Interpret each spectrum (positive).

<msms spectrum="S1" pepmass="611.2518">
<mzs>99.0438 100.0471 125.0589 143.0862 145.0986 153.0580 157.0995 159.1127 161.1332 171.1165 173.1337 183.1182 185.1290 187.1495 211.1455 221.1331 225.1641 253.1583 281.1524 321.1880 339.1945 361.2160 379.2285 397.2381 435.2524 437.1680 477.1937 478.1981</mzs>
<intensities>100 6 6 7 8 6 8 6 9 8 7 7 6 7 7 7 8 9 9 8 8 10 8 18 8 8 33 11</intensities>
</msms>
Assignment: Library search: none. No formula scored well. Fragments with one fitting formula: 171.1165 C13H15+, 159.1127 C7H15N2O2+, 99.0438 C5H7O2+. Retention 4.8 min.

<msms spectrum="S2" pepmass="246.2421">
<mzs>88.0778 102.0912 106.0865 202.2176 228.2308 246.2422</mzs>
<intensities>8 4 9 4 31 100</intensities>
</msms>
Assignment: Composition C14H32NO2+; not identified further. This scan alone may not settle the call. Retention 5.1 min.

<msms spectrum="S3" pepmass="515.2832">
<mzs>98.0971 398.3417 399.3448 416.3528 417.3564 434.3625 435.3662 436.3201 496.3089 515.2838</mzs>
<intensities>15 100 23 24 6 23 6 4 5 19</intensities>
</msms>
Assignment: Best ion formula, uncertain: C24H44NaO10+. This scan alone may not settle the call. Some main peaks are unassigned, so the spectrum may be mixed. Retention 4.6 min.

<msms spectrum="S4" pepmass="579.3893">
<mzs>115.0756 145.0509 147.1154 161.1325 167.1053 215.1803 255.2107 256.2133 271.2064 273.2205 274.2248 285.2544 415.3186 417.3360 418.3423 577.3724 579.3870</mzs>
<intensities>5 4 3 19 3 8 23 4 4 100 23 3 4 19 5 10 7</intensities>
<annotation>"C6H11O2+" "" "" "C12H17+" "" "C16H23+" "C19H27+" "" "" "C19H29O+" "" "" "" "C27H45O3+" "" "" "precursor"</annotation>
</msms>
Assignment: Likely Timosaponin a1, CC1CCC2(OC1)OC1CC3C4CCC5CC(OC6OC(CO)C(O)C(O)C6O)CCC5(C)C4CCC3(C)C1C2C or a close isomer (C33H54O8, [M+H]+). Retention 4.7 min.
Chance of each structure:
  Timosaponin a1, CC1CCC2(OC1)OC1CC3C4CCC5CC(OC6OC(CO)C(O)C(O)C6O)CCC5(C)C4CCC3(C)C1C2C as [M+H]+: 0.10
  Asparagoside B, CC(CCC1(O)OC2CC3C4CCC5CC(O)CCC5(C)C4CCC3(C)C2C1C)COC1OC(CO)C(O)C(O)C1O as [M+H-H2O]+: 0.07
  none of these: 0.83

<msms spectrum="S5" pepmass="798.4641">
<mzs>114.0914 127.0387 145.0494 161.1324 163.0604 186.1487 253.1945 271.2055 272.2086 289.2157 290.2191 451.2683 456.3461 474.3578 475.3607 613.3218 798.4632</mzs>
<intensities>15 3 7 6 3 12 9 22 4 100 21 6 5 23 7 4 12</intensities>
<annotation>"C6H12NO+" "" "C6H9O4+" "C12H17+" "" "C10H20NO2+" "C19H25+" "C19H27O+" "" "C19H29O2+" "" "C25H39O7+" "C29H46NO3+" "C29H48NO4+" "" "C31H49O12+" "precursor"</annotation>
</msms>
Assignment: C41H68NO14+; most likely C41H67NO14 as [M+H]+. No structure assigned. Class: Steroids and steroid derivatives. Retention 4.6 min.

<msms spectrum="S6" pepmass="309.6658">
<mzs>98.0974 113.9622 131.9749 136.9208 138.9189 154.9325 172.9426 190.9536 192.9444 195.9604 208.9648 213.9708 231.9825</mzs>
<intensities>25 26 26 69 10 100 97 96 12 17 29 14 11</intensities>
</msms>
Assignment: Likely inorganic or metal-containing ion. Retention 5.0 min.

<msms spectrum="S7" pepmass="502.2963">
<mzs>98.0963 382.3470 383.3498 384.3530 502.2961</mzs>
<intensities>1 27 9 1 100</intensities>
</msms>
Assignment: Best ion formula, uncertain: C27H45NNaO4S+. Another ion of the same compound would help confirm this. Retention 4.9 min.

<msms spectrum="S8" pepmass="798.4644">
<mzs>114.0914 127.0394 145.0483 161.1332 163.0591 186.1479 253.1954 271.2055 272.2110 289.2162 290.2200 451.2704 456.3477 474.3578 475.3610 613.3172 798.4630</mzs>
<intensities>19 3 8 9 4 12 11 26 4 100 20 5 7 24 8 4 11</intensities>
<annotation>"C6H12NO+" "" "" "C12H17+" "C6H11O5+" "C10H20NO2+" "C19H25+" "C19H27O+" "" "C19H29O2+" "" "C25H39O7+" "C29H46NO3+" "C29H48NO4+" "" "" "precursor"</annotation>
</msms>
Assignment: C41H68NO14+; most likely C41H67NO14 as [M+H]+. No structure assigned. Class: Steroids and steroid derivatives. Retention 5.3 min.

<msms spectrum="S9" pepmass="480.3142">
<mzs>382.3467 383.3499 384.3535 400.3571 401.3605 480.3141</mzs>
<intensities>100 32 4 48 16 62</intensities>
<annotation>"C27H44N+ (H2O4S lost)" "" "" "C27H46NO+ (SO3 lost)" "" "precursor"</annotation>
</msms>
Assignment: C27H46NO4S+; most likely C27H45NO4S as [M+H]+. No structure assigned. Class: Steroids and steroid derivatives. Retention 4.9 min.

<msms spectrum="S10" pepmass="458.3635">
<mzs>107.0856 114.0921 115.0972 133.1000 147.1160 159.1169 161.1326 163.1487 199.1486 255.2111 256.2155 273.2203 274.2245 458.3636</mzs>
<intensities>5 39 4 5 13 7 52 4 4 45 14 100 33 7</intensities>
<annotation>"C8H11+" "C6H12NO+" "" "" "C11H15+" "C12H15+" "C12H17+" "C12H19+" "C15H19+" "C19H27+" "" "C19H29O+" "" "precursor"</annotation>
</msms>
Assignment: Tentatively CC(=O)N1CC(C)CCC12OC1CC3C4CCC5CC(O)CCC5(C)C4CCC3(C)C1C2C (C29H47NO3, [M+H]+). Class: Steroids and steroid derivatives. Retention 4.9 min.
Chance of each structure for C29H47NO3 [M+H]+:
  CC(=O)N1CC(C)CCC12OC1CC3C4CCC5CC(O)CCC5(C)C4CCC3(C)C1C2C: 0.52
  CC(=O)NCC(C)CCC1=C(C)C2C(CC3C4CCC5CC(O)CCC5(C)C4CCC32C)O1: 0.07
  CC(=O)OC1CCC2(C)C(CCC3C2CCC2(C)C3CC3OC4(CCC(C)CN4)C(C)C32)C1: 0.06
  none of these: 0.35

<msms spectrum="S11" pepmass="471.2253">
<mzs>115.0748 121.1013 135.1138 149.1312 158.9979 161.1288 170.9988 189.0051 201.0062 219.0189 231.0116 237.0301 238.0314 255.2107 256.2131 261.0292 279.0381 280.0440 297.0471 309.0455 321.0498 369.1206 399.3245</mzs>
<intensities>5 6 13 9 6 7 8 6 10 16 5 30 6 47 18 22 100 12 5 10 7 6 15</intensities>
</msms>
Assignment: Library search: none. No formula scored well. Fragments with one fitting formula: 161.1288 C7H17N2O2+, 121.1013 C9H13+. Retention 5.2 min.

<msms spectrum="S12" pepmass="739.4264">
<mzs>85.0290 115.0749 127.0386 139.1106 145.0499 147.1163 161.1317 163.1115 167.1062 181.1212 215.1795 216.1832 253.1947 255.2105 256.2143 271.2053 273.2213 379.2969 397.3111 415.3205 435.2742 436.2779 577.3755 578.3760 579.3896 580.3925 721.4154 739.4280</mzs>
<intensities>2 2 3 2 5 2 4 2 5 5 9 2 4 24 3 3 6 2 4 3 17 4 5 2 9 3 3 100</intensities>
<annotation>"C4H5O2+" "C6H11O2+" "C6H7O3+" "" "C6H9O4+" "C11H15+" "C12H17+" "C11H15O+" "C10H15O2+" "" "C16H23+" "" "C19H25+" "C19H27+" "" "C19H27O+" "C19H29O+" "" "C27H41O2+" "C27H43O3+" "C25H39O6+" "" "" "" "C33H55O8+" "" "C39H61O12+ (H2O lost)" "precursor"</annotation>
</msms>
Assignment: Best ion formula, uncertain: C39H63O13+. Class: Steroids and steroid derivatives. Retention 4.6 min.
Chance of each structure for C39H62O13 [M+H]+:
  Melongoside F, CC1CCC2(OC1)OC1CC3C4CC=C5CC(OC6OC(CO)C(O)C(O)C6OC6OC(CO)C(O)C(O)C6O)CCC5(C)C4CCC3(C)C1C2C: 0.06
  CC1=C(CCC(C)COC2OC(CO)C(O)C(O)C2O)OC2CC3C4CC=C5CC(OC6OC(CO)C(O)C(O)C6O)CCC5(C)C4CCC3(C)C12: 0.04
  none of these: 0.90

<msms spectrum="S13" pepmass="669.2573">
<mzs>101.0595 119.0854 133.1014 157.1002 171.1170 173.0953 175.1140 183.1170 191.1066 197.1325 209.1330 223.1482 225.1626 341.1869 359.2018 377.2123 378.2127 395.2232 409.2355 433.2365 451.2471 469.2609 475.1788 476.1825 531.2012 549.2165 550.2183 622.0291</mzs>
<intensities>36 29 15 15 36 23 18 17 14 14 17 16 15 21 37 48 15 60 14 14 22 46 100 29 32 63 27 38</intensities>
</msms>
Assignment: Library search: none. No formula scored well. Fragments with one fitting formula: 171.1170 C13H15+, 133.1014 C10H13+, 119.0854 C9H11+, 101.0595 C5H9O2+. Retention 4.7 min.

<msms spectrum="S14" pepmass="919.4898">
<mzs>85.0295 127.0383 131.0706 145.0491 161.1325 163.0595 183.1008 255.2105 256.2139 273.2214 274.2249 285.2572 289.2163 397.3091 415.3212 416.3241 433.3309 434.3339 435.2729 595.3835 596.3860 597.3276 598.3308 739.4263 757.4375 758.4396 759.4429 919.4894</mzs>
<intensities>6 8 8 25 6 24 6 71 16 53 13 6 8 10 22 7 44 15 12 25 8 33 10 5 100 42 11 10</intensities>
<annotation>"" "C6H7O3+" "C6H11O3+" "C6H9O4+" "C12H17+" "C6H11O5+" "C10H15O3+" "C19H27+" "" "C19H29O+" "" "C21H33+" "C19H29O2+" "C27H41O2+" "C27H43O3+" "" "C27H45O4+" "" "C25H39O6+" "C33H55O9+" "" "C31H49O11+" "" "C39H63O13+" "C39H65O14+" "" "" "precursor"</annotation>
</msms>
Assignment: C45H75O19+; most likely C45H74O19 as [M+H]+. No structure assigned. Class: Steroids and steroid derivatives. Retention 4.8 min.

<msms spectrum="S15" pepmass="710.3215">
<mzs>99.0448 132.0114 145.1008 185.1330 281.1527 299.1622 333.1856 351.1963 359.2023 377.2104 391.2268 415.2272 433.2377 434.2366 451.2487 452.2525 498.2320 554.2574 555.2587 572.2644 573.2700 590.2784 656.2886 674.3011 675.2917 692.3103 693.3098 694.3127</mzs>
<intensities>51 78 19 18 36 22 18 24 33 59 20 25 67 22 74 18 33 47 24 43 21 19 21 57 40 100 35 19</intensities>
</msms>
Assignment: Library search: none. No formula scored well. Precursor loses H2O to 692.3103, 2 H2O to 674.3011, 3 H2O to 656.2886. Fragments with one fitting formula: 145.1008 C11H13+. Retention 4.7 min.

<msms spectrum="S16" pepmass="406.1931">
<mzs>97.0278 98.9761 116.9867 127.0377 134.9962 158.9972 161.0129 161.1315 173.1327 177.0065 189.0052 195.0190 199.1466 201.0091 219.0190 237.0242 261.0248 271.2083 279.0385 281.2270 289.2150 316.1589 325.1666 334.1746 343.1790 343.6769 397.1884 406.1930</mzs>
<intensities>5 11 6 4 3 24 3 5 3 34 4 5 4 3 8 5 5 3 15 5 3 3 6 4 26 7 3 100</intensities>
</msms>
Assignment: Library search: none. No formula scored well. Fragments with one fitting formula: 173.1327 C13H17+. Retention 5.3 min.

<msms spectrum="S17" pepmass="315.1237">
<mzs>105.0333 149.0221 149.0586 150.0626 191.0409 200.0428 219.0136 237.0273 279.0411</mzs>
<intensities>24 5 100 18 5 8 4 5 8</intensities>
<annotation>"C7H5O+" "" "C9H9O2+" "" "" "" "" "" ""</annotation>
</msms>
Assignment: Best ion formula, uncertain: C18H19O5+. This scan alone may not settle the call. Retention 5.0 min.

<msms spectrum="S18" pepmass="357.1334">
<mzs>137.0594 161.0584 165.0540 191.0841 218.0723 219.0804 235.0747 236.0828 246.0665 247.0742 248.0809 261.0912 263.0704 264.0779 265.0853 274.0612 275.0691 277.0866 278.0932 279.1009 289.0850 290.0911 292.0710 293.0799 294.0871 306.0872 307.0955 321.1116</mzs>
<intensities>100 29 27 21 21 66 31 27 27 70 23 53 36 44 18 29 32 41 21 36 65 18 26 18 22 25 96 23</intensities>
<annotation>"C8H9O2+" "" "C9H9O3+" "" "C16H10O+•" "C16H11O+" "C16H11O2+" "C16H12O2+•" "C17H10O2+•" "C17H11O2+" "" "C18H13O2+ (C2H8O4 lost)" "C17H11O3+ (C3H10O3 lost)" "C17H12O3+•" "C17H13O3+ (C3H8O3 lost)" "C18H10O3+•" "C18H11O3+ (C2H10O3 lost)" "C18H13O3+ (C2H8O3 lost)" "C18H14O3+•" "C18H15O3+ (C2H6O3 lost)" "C19H13O3+ (CH8O3 lost)" "" "" "C18H13O4+ (C2H8O2 lost)" "" "" "C19H15O4+ (CH6O2 lost)" "C20H17O4+ (2 H2O lost)"</annotation>
</msms>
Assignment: Tentatively Balanophonin, COc1cc(C2Oc3c(OC)cc(C=CC=O)cc3C2CO)ccc1O or a related isomer (C20H20O6, [M+H]+). Retention 4.7 min.
Chance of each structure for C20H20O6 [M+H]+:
  Balanophonin, COc1cc(C2Oc3c(OC)cc(C=CC=O)cc3C2CO)ccc1O: 0.41
  COc1cc2c(cc1O)-c1c(OC)cc(C=CC=O)cc1C(CO)C2O: 0.04
  none of these: 0.55

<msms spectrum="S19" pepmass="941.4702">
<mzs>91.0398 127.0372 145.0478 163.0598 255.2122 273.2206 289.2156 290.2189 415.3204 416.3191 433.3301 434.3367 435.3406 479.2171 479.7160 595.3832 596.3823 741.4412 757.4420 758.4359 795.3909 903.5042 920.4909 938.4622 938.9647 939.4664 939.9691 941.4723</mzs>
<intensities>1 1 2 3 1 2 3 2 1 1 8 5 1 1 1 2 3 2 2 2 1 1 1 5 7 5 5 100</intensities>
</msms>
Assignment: Composition C45H74NaO19+; not identified further. Another ion of the same compound would help confirm this. Retention 4.8 min.

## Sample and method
Source given for the study: food metagenome
Mass spectrometer: maXis
Study design: A large collection of diverse food and beverage samples analysed by untargeted LC-MS/MS under the Global FoodOmics protocol. The data are used to build a food chemical inventory and molecular family trees (Qemistree). There is no experimental intervention.
Preparation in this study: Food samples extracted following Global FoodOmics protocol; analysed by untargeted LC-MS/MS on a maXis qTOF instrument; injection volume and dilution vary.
Material: ground cherry
Method: dilution 1x
Study: GFOP - subsets - Qemistree
